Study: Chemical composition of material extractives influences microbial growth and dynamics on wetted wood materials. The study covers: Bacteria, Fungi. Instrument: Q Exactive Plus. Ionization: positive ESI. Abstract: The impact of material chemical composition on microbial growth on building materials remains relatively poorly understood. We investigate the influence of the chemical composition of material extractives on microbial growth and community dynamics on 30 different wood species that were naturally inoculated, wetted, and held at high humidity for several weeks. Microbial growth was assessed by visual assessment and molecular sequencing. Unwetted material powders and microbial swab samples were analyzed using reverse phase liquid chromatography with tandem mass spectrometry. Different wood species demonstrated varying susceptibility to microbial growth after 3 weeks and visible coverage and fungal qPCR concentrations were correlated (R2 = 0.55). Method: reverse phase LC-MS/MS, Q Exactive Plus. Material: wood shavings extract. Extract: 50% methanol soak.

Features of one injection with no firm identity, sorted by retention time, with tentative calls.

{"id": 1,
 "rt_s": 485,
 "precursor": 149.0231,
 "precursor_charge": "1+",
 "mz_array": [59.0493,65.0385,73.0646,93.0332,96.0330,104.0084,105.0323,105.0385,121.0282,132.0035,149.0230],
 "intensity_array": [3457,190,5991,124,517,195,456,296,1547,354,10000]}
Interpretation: Ion formula probably C8H5O3+. A better scan would help confirm this.

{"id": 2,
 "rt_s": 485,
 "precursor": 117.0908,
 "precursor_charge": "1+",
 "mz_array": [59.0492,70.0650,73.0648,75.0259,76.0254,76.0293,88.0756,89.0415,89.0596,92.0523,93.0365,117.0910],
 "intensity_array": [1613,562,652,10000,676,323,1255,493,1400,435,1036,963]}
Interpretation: The ion is C6H13O2+. A better scan would help confirm this. Much of the strong signal is not assigned to this ion.

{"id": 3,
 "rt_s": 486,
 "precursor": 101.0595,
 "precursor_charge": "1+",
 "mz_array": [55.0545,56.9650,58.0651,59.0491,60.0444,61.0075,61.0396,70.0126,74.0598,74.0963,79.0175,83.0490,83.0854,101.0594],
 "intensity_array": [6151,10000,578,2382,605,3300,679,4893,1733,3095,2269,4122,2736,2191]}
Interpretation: The ion is C5H9O2+. Possibly formed in the source. Much of the strong signal is not assigned to this ion.

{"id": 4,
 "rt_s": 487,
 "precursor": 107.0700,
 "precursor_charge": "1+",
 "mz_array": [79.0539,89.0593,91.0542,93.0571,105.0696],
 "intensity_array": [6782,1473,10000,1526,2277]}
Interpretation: The ion is C4H11O3+. Much of the strong signal is not assigned to this ion.

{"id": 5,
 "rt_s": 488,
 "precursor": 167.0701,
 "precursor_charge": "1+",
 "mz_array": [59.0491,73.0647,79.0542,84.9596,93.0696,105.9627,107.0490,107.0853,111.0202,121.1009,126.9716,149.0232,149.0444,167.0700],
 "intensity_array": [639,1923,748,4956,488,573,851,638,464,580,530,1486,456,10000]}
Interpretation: Ion C9H11O3+, likely [M+H]+ of C9H10O3; structure open.

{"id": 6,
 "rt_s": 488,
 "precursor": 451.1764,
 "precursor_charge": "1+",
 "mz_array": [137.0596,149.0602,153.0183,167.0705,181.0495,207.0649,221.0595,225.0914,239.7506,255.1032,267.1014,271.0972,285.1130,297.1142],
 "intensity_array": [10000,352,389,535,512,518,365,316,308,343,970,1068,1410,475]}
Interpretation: Ion C26H27O7+, likely [M+H]+ of C26H26O7; structure open. Estimated probability 0.85.
Peak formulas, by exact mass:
  285.1130 C17H17O4+
  271.0972 C16H15O4+
  267.1014 C17H15O3+
  207.0649 C11H11O4+
  181.0495 C9H9O4+
  167.0705 C9H11O3+
  137.0596 C8H9O2+
Possible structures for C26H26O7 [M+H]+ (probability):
  COc1cc(C2Oc3cc(OCCO)c4c(c3CC2O)CCc2cc(O)ccc2-4)ccc1O 0.37
  other 0.63

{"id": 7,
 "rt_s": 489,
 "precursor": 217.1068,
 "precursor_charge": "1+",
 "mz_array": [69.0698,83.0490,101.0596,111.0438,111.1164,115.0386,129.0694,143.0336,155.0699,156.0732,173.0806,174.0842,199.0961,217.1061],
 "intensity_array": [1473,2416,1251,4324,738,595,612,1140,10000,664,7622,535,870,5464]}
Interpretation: [M+H]+ of C10H16O5; best candidate, uncertain: Lactone G (AA-DEG), O=C1CCCCC(=O)OCCOCCO1. Estimated probability 0.61.
Peak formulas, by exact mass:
  217.1061 C10H17O5+ (precursor)
  199.0961 C10H15O4+
  173.0806 C8H13O4+
  155.0699 C8H11O3+
  143.0336 C6H7O4+
  115.0386 C5H7O3+
  111.1164 C8H15+
  111.0438 C6H7O2+
  101.0596 C5H9O2+
  83.0490 C5H7O+
  69.0698 C5H9+
Possible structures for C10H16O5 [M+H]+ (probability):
  Lactone G (AA-DEG), O=C1CCCCC(=O)OCCOCCO1 0.61
  other 0.39

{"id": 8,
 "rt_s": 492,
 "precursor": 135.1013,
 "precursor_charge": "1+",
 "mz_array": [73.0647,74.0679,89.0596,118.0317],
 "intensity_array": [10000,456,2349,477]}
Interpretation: Likely 2-(2-Ethoxyethoxy)ethanol, CCOCCOCCO (C6H14O3, [M+H]+). Class: Organooxygen compounds. Estimated probability 0.80.
Peak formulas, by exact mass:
  89.0596 C4H9O2+
  73.0647 C4H9O+
Possible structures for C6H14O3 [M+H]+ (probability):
  2-(2-Ethoxyethoxy)ethanol, CCOCCOCCO 0.80
  other 0.20

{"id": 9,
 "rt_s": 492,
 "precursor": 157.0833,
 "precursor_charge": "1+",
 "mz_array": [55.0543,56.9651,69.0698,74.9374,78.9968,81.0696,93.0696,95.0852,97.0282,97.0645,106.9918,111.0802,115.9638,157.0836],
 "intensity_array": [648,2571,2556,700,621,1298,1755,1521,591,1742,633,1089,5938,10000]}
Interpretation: Ion formula probably C6H14NaO3+. This ion alone may not settle the call.

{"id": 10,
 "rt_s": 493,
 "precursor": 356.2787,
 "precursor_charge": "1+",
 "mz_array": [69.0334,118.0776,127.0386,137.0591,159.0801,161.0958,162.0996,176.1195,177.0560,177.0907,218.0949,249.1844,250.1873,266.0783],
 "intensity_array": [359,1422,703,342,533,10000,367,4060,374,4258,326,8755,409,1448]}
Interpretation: [M+NH4]+ of C20H34O4; best candidate, uncertain: 1,4-bis(2-tert-butylperoxypropan-2-yl)benzene, CC(C)(C)OOC(C)(C)c1ccc(C(C)(C)OOC(C)(C)C)cc1. Estimated probability 0.56.
Peak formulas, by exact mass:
  177.0907 C11H13O2+
  176.1195 C12H16O+•
  161.0958 C11H13O+
  159.0801 C11H11O+
  127.0386 C6H7O3+
  118.0776 C9H10+•
Possible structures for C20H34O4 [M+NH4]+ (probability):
  1,4-bis(2-tert-butylperoxypropan-2-yl)benzene, CC(C)(C)OOC(C)(C)c1ccc(C(C)(C)OOC(C)(C)C)cc1 0.56
  other 0.44

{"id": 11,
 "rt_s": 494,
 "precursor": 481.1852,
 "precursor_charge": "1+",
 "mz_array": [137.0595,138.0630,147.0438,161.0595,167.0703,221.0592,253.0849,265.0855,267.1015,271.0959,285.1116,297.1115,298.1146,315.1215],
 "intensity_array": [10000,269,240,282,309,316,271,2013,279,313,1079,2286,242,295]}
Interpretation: Ion formula probably C27H29O8+. Estimated probability 0.86.
Peak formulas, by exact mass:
  297.1115 C18H17O4+
  285.1116 C17H17O4+
  265.0855 C17H13O3+
  137.0595 C8H9O2+

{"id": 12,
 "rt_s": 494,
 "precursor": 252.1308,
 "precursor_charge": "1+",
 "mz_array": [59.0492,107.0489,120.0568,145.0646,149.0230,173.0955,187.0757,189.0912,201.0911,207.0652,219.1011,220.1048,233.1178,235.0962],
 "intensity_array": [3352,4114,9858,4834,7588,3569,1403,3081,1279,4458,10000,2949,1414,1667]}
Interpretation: By mass alone: 59.0492 C3H7O+.

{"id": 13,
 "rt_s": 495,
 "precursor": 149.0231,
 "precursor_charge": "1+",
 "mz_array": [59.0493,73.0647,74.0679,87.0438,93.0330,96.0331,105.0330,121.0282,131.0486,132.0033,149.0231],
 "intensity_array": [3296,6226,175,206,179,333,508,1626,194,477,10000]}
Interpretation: Ion formula probably C8H5O3+. A better scan would help confirm this.

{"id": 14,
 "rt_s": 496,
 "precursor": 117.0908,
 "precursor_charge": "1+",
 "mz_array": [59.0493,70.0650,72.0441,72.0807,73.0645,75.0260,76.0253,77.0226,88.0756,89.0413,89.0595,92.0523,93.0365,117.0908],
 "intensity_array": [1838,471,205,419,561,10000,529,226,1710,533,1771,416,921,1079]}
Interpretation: The ion is C6H13O2+. A better scan would help confirm this. Much of the strong signal is not assigned to this ion.

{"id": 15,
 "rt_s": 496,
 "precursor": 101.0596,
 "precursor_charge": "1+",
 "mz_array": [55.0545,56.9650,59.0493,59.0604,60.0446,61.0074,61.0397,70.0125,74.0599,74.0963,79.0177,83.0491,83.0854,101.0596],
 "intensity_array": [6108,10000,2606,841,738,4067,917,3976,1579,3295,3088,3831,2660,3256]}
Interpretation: The ion is C5H9O2+. Possibly formed in the source.
